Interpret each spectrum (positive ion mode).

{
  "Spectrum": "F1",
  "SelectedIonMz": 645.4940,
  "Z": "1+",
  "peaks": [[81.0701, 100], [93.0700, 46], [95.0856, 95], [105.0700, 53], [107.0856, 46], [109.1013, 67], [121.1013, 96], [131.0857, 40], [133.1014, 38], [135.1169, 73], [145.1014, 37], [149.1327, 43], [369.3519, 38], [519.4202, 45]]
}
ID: Best ion formula, uncertain: C36H69O9+. This ion alone may not settle the call. (p = 0.60). Retention 8.6 min.
Annotated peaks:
149.1327 = C11H17+
135.1169 = C10H15+
133.1014 = C10H13+
131.0857 = C10H11+
121.1013 = C9H13+
109.1013 = C8H13+
107.0856 = C8H11+
105.0700 = C8H9+
95.0856 = C7H11+
93.0700 = C7H9+
81.0701 = C6H9+

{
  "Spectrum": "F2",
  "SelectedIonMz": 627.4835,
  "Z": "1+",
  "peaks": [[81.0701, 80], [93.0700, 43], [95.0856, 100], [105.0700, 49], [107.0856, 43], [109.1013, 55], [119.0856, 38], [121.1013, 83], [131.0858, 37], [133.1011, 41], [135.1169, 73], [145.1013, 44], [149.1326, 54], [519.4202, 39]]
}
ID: Ion C36H67O8+, likely [M+H]+ of C36H66O8; structure open. (p = 0.84). Retention 8.6 min.
Annotated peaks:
149.1326 = C11H17+
135.1169 = C10H15+
133.1011 = C10H13+
131.0858 = C10H11+
121.1013 = C9H13+
119.0856 = C9H11+
109.1013 = C8H13+
107.0856 = C8H11+
105.0700 = C8H9+
95.0856 = C7H11+
93.0700 = C7H9+
81.0701 = C6H9+

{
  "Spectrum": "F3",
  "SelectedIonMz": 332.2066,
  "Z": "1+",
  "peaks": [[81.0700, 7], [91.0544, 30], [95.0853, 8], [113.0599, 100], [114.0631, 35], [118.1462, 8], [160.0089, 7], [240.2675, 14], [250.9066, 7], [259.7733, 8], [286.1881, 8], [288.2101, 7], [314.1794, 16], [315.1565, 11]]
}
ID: By mass alone: 113.0599 C6H9O2+, 95.0853 C7H11+, 91.0544 C7H7+, 81.0700 C6H9+. Commonly read as 91.0544 (benzyl or tropylium), though other structures fit. Retention 8.6 min.

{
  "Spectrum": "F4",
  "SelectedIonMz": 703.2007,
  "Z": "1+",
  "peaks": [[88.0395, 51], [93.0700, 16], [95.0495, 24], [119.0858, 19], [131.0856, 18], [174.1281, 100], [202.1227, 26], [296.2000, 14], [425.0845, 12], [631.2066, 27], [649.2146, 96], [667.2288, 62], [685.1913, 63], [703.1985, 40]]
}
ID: Precursor loses H2O to 685.1913. By mass alone: 174.1281 C12H16N+, 131.0856 C10H11+, 119.0858 C9H11+, 95.0495 C6H7O+, 93.0700 C7H9+, 88.0395 C3H6NO2+. Retention 8.6 min.

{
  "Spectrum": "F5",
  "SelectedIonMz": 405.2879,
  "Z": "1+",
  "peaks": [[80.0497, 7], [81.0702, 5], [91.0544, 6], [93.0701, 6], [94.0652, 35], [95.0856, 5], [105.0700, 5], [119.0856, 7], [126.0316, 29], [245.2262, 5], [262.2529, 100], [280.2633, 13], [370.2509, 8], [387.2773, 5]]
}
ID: Best ion formula, uncertain: C20H42N2O4P+. (p = 0.54). Retention 8.7 min.
Ranked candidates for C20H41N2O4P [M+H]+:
CCCCCCCCCC=CCCC=CC(O)C(N)COP(=O)(O)CCN (in silico): 13%
something else: 87%
Annotated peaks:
387.2773 = C20H40N2O3P+
370.2509 = C20H37NO3P+
280.2633 = C18H34NO+
262.2529 = C18H32N+
245.2262 = C18H29+
126.0316 = C2H9NO3P+
119.0856 = C9H11+
105.0700 = C8H9+
95.0856 = C7H11+
94.0652 = C6H8N+
93.0701 = C7H9+
91.0544 = C7H7+
81.0702 = C6H9+
80.0497 = C5H6N+

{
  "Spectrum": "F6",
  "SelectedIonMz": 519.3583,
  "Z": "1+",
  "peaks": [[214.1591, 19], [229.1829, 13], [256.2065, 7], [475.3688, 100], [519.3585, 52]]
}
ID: Ion C33H47N2O3+, likely [M+H]+ of C33H46N2O3; structure open. (p = 0.73). Retention 8.7 min.
Annotated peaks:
519.3585 = precursor
475.3688 = C32H47N2O+
256.2065 = C18H26N+
229.1829 = C16H23N+•
214.1591 = C15H20N+

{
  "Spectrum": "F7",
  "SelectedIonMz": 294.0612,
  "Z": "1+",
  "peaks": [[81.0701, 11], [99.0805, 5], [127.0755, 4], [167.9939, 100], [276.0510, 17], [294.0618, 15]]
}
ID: Precursor loses H2O to 276.0510. Tentative formulas, best first: C14H16NO2S2+ (score 0.84, explains 100%). If right, neutral C14H15NO2S2, [M+H]+. Under C14H16NO2S2+: peaks explained: 276.0510 C14H14NOS2+, 167.9939 C7H6NS2+, 127.0755 C7H11O2+, 99.0805 C6H11O+, 81.0701 C6H9+. Retention 8.7 min.

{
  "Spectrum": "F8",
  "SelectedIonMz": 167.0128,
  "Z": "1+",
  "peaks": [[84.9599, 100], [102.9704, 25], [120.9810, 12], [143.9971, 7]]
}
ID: Reads as inorganic or metal-containing ion. (p = 0.80). Retention 8.9 min.

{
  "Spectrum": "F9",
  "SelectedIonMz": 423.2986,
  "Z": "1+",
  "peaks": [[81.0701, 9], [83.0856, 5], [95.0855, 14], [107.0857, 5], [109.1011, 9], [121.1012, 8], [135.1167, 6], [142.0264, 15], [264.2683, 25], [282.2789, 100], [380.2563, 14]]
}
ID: Ion C20H44N2O5P+, likely [M+H]+ of C20H43N2O5P; structure open. (p = 0.86). Retention 8.9 min.
Ranked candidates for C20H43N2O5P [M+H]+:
Sphingosyl PE (d18:1), CCCCCCCCCCCCCC=CC(O)C(N)COP(=O)(O)OCCN: 30%
something else: 70%
Annotated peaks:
380.2563 = C18H39NO5P+
282.2789 = C18H36NO+
264.2683 = C18H34N+
142.0264 = C2H9NO4P+
135.1167 = C10H15+
121.1012 = C9H13+
109.1011 = C8H13+
107.0857 = C8H11+
95.0855 = C7H11+
83.0856 = C6H11+
81.0701 = C6H9+

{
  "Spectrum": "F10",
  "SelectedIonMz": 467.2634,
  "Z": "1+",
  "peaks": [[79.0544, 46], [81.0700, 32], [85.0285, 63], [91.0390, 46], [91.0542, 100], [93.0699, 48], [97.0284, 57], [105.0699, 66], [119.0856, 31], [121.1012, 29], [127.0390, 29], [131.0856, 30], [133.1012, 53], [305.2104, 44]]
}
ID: Probably MGMG 16:4, C25H40O9, as [M+H-H2O]+. (p = 0.78). Retention 9.1 min.
Annotated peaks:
305.2104 = C19H29O3+
133.1012 = C10H13+
131.0856 = C10H11+
127.0390 = C6H7O3+
121.1012 = C9H13+
119.0856 = C9H11+
105.0699 = C8H9+
97.0284 = C5H5O2+
93.0699 = C7H9+
91.0542 = C7H7+
91.0390 = C3H7O3+
85.0285 = C4H5O2+
81.0700 = C6H9+
79.0544 = C6H7+

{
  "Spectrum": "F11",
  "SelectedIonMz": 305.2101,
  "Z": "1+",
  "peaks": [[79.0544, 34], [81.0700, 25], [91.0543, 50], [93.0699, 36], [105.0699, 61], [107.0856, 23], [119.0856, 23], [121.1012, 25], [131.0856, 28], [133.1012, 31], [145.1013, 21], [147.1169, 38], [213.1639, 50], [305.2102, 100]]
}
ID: A weak lead: MG 16:4, C19H30O4, [M+H-H2O]+. (p = 0.64). Retention 9.2 min.
Annotated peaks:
305.2102 = precursor
213.1639 = C16H21+
147.1169 = C11H15+
133.1012 = C10H13+
131.0856 = C10H11+
121.1012 = C9H13+
119.0856 = C9H11+
107.0856 = C8H11+
105.0699 = C8H9+
93.0699 = C7H9+
91.0543 = C7H7+
81.0700 = C6H9+
79.0544 = C6H7+

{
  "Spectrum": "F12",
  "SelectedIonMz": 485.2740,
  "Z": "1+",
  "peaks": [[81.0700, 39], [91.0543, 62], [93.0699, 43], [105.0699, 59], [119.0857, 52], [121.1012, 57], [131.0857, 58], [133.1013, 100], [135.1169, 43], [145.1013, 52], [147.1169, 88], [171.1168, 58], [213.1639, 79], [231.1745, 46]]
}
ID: A weak lead: MGMG 16:4, C25H40O9, [M+H]+. (p = 0.60). Retention 9.2 min.
Annotated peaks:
231.1745 = C16H23O+
213.1639 = C16H21+
171.1168 = C13H15+
147.1169 = C11H15+
135.1169 = C10H15+
133.1013 = C10H13+
131.0857 = C10H11+
121.1012 = C9H13+
119.0857 = C9H11+
105.0699 = C8H9+
93.0699 = C7H9+
91.0543 = C7H7+
81.0700 = C6H9+

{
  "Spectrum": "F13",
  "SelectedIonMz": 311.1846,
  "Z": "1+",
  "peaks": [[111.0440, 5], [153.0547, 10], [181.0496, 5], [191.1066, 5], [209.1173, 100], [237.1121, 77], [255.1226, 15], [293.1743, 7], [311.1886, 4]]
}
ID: Ion C17H27O5+, likely [M+H]+ of C17H26O5; structure open. (p = 0.83). Retention 9.2 min.
Annotated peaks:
311.1886 = precursor
293.1743 = C17H25O4+
255.1226 = C13H19O5+
237.1121 = C13H17O4+
209.1173 = C12H17O3+
191.1066 = C12H15O2+
181.0496 = C9H9O4+
153.0547 = C8H9O3+
111.0440 = C6H7O2+

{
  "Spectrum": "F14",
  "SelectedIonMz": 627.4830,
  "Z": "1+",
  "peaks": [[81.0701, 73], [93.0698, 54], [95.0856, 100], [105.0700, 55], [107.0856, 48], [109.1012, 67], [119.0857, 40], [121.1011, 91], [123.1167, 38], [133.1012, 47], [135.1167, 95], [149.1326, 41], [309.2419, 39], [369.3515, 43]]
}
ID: Ion C36H67O8+, likely [M+H]+ of C36H66O8; structure open. (p = 0.83). Retention 9.3 min.
Annotated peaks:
309.2419 = C19H33O3+
149.1326 = C11H17+
135.1167 = C10H15+
133.1012 = C10H13+
123.1167 = C9H15+
121.1011 = C9H13+
119.0857 = C9H11+
109.1012 = C8H13+
107.0856 = C8H11+
105.0700 = C8H9+
95.0856 = C7H11+
93.0698 = C7H9+
81.0701 = C6H9+

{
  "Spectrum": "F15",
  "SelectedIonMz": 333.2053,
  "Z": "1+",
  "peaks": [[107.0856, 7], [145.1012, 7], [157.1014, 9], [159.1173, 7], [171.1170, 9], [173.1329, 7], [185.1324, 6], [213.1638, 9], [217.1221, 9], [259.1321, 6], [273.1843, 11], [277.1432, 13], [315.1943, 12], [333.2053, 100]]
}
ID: Ion C20H29O4+, likely [M+H]+ of C20H28O4; structure open. (p = 0.80). Retention 9.3 min.
Annotated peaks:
333.2053 = precursor
277.1432 = C16H21O4+
273.1843 = C18H25O2+
259.1321 = C16H19O3+
217.1221 = C14H17O2+
213.1638 = C16H21+
185.1324 = C14H17+
173.1329 = C13H17+
171.1170 = C13H15+
159.1173 = C12H15+
107.0856 = C8H11+

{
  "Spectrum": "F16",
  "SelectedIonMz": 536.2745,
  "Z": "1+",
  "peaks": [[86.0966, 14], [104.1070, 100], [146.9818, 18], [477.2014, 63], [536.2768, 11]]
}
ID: A weak lead: LPC 18:5, C26H44NO7P, [M+Na]+. (p = 0.55). Retention 9.4 min.
Annotated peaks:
536.2768 = precursor
477.2014 = C23H35NaO7P+
146.9818 = C2H5NaO4P+
104.1070 = C5H14NO+
86.0966 = C5H12N+

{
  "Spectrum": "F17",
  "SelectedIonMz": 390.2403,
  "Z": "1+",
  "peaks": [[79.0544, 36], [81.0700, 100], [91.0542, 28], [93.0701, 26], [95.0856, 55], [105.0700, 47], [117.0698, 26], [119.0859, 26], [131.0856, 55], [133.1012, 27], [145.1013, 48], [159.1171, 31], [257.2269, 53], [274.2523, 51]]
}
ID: By mass alone: 159.1171 C12H15+, 133.1012 C10H13+, 131.0856 C10H11+, 119.0859 C9H11+, 117.0698 C9H9+, 105.0700 C8H9+, 95.0856 C7H11+, 93.0701 C7H9+, 91.0542 C7H7+, 81.0700 C6H9+, 79.0544 C6H7+. Commonly read as 91.0542 (benzyl or tropylium), though other structures fit. Tentative formulas, best first: C19H37NO5P+ (score 0.18, explains 94%). Retention 9.4 min.

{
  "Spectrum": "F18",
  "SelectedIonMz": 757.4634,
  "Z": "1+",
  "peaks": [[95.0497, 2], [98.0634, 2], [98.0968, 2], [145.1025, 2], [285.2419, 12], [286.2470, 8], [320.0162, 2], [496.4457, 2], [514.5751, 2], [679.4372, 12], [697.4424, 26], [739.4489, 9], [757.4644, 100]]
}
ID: Best ion formula, uncertain: C42H65N2O10+. A better scan would help confirm this. (p = 0.86). Retention 9.4 min.
Annotated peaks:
757.4644 = precursor
697.4424 = C40H61N2O8+
285.2419 = C17H33O3+
98.0968 = C6H12N+
95.0497 = C6H7O+

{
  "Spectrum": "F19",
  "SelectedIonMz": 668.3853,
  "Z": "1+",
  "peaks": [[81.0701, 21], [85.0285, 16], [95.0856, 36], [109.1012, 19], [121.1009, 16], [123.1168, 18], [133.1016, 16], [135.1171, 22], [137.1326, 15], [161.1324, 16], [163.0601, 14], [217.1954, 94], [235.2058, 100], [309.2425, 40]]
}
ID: Best ion formula, uncertain: C31H58NO14+. Retention 9.5 min.
Annotated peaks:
309.2425 = C19H33O3+
235.2058 = C16H27O+
217.1954 = C16H25+
163.0601 = C6H11O5+
161.1324 = C12H17+
137.1326 = C10H17+
135.1171 = C10H15+
133.1016 = C10H13+
123.1168 = C9H15+
121.1009 = C9H13+
109.1012 = C8H13+
95.0856 = C7H11+
85.0285 = C4H5O2+
81.0701 = C6H9+

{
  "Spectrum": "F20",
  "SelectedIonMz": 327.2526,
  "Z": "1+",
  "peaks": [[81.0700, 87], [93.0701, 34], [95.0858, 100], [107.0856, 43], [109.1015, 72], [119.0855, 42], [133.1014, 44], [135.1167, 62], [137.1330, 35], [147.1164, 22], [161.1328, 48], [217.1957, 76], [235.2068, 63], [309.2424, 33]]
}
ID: A weak lead: MG 16:2, C19H34O4, [M+H]+. (p = 0.67). Retention 9.5 min.
Annotated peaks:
309.2424 = C19H33O3+
217.1957 = C16H25+
161.1328 = C12H17+
147.1164 = C11H15+
137.1330 = C10H17+
135.1167 = C10H15+
133.1014 = C10H13+
119.0855 = C9H11+
109.1015 = C8H13+
107.0856 = C8H11+
95.0858 = C7H11+
93.0701 = C7H9+
81.0700 = C6H9+

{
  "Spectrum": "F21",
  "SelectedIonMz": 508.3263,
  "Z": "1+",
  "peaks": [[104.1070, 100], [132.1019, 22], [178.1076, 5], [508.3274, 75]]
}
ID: Likely CCC=CCC=CCC=CCC=CCC=CCC(=O)OCC(O)COC(OCC[N+](C)(C)C)C(=O)[O-] or a close isomer (C28H45NO7, [M+H]+). (p = 0.71). Retention 9.5 min.
Ranked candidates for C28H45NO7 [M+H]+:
CCC=CCC=CCC=CCC=CCC=CCC(=O)OCC(O)COC(OCC[N+](C)(C)C)C(=O)[O-]: 71%
something else: 29%
Annotated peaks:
508.3274 = precursor
178.1076 = C7H16NO4+
132.1019 = C6H14NO2+
104.1070 = C5H14NO+

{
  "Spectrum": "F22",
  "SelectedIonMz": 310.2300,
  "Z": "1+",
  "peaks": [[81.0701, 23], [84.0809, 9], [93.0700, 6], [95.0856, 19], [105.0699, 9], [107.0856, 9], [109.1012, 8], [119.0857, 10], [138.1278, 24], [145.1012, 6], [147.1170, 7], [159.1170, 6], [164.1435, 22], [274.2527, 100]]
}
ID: Precursor loses HCl to 274.2527. By mass alone: 164.1435 C11H18N+, 147.1170 C11H15+, 138.1278 C9H16N+, 119.0857 C9H11+, 109.1012 C8H13+, 107.0856 C8H11+, 105.0699 C8H9+, 95.0856 C7H11+, 93.0700 C7H9+, 84.0809 C5H10N+, 81.0701 C6H9+. Retention 9.5 min.

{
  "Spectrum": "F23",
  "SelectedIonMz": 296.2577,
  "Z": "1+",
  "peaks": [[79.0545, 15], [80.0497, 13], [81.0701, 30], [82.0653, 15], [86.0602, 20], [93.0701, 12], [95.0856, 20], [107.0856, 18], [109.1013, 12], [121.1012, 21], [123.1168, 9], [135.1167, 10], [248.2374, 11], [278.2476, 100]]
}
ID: A weak lead: SPB 18:3;O2, C18H33NO2, [M+H]+. (p = 0.63). Retention 9.5 min.
Annotated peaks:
278.2476 = C18H32NO+
248.2374 = C17H30N+
135.1167 = C10H15+
123.1168 = C9H15+
121.1012 = C9H13+
109.1013 = C8H13+
107.0856 = C8H11+
95.0856 = C7H11+
93.0701 = C7H9+
86.0602 = C4H8NO+
82.0653 = C5H8N+
81.0701 = C6H9+
80.0497 = C5H6N+
79.0545 = C6H7+

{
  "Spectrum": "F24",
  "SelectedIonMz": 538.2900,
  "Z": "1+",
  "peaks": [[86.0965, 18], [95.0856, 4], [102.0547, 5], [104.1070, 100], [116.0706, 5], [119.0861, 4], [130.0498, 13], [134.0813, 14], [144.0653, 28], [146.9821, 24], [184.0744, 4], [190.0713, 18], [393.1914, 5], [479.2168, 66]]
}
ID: A weak lead: LPC 18:4, C26H46NO7P, [M+Na]+. (p = 0.57). Retention 9.5 min.
Annotated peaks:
479.2168 = C23H37NaO7P+
184.0744 = C5H15NO4P+
146.9821 = C2H5NaO4P+
144.0653 = C6H10NO3+
134.0813 = C5H12NO3+
130.0498 = C5H8NO3+
119.0861 = C9H11+
116.0706 = C5H10NO2+
104.1070 = C5H14NO+
102.0547 = C4H8NO2+
95.0856 = C7H11+
86.0965 = C5H12N+

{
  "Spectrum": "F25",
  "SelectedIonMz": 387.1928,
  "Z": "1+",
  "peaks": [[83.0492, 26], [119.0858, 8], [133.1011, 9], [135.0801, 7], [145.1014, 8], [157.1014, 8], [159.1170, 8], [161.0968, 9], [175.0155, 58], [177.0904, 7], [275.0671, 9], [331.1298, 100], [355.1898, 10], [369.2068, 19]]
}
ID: Best ion formula, uncertain: C21H27N2O5+. A better scan would help confirm this. (p = 0.62). Retention 9.6 min.
Annotated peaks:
331.1298 = C17H19N2O5+
275.0671 = C13H11N2O5+
177.0904 = C11H13O2+
161.0968 = C11H13O+
159.1170 = C12H15+
135.0801 = C9H11O+
133.1011 = C10H13+
119.0858 = C9H11+
83.0492 = C5H7O+

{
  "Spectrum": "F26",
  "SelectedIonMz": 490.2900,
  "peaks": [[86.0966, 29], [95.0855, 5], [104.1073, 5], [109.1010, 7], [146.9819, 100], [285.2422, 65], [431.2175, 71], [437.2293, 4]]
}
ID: A weak lead: LPC 14:0, C22H46NO7P, [M+Na]+. (p = 0.66). Retention 9.6 min.
Annotated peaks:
431.2175 = C19H37NaO7P+
285.2422 = C17H33O3+
146.9819 = C2H5NaO4P+
109.1010 = C8H13+
104.1073 = C5H14NO+
95.0855 = C7H11+
86.0966 = C5H12N+

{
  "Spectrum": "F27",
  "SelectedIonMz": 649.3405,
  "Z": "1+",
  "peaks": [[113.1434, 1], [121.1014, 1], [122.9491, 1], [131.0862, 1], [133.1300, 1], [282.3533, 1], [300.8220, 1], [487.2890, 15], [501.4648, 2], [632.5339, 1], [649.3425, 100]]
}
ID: Best ion formula, uncertain: C29H54NaO14+. Retention 9.6 min.
Annotated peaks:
649.3425 = precursor
487.2890 = C23H44NaO9+
131.0862 = C10H11+
121.1014 = C9H13+

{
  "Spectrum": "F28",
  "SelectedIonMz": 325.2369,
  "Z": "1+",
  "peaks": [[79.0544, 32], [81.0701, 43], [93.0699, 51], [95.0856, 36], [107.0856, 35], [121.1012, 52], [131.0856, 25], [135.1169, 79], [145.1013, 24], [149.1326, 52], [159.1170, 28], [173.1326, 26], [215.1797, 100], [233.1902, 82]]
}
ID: Probably MG 16:3, C19H32O4, as [M+H]+. (p = 0.88). Retention 9.6 min.
Annotated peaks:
233.1902 = C16H25O+
215.1797 = C16H23+
173.1326 = C13H17+
159.1170 = C12H15+
149.1326 = C11H17+
135.1169 = C10H15+
131.0856 = C10H11+
121.1012 = C9H13+
107.0856 = C8H11+
95.0856 = C7H11+
93.0699 = C7H9+
81.0701 = C6H9+
79.0544 = C6H7+

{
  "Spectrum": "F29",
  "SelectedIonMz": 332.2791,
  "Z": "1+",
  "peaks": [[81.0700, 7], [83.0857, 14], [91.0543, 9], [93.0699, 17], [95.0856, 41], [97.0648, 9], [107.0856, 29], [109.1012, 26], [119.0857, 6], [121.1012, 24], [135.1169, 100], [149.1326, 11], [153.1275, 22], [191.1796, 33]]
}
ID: Ion C18H38NO4+, likely [M+NH4]+ of C18H34O4; structure open. (p = 0.89). Retention 9.6 min.
Ranked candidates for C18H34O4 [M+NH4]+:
CC(C)CC(C)(C#CC(C)(CC(C)C)OCCO)OCCO: 29%
something else: 71%
Annotated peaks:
153.1275 = C10H17O+
149.1326 = C11H17+
135.1169 = C10H15+
121.1012 = C9H13+
119.0857 = C9H11+
109.1012 = C8H13+
107.0856 = C8H11+
97.0648 = C6H9O+
95.0856 = C7H11+
93.0699 = C7H9+
91.0543 = C7H7+
83.0857 = C6H11+
81.0700 = C6H9+

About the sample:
Source given for the study: environmental samples
Mass spectrometer: Q Exactive
Method: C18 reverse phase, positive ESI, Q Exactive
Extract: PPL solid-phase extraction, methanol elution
Material: seawater dissolved organic matter
Title: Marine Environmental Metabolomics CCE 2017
